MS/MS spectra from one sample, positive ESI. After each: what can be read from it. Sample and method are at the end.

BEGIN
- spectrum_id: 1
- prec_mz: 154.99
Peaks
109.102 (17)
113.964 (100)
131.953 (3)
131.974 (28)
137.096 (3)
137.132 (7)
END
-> Likely inorganic or metal-containing ion. Confidence 0.80. RT 2.3 min.

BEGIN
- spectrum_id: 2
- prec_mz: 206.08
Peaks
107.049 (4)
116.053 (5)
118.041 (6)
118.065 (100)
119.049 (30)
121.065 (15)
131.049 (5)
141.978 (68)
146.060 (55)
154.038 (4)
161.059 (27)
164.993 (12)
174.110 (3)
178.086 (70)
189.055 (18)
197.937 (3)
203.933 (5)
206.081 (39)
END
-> Low-mass fragments fit 121.065 C8H9O+, 118.065 C8H8N+. RT 2.3 min.

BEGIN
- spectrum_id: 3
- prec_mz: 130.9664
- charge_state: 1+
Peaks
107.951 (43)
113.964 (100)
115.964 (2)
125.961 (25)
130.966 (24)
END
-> Likely inorganic or metal-containing ion. Confidence 0.65. RT 2.3 min.

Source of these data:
Mass spectrometer: qExactive
Study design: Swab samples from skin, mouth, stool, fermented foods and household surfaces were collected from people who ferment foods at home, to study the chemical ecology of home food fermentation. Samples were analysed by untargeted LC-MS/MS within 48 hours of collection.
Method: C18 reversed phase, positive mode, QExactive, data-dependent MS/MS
Run type: blank
Data set: Fermentation Festival Samples GNPS
Tags: Fermentation
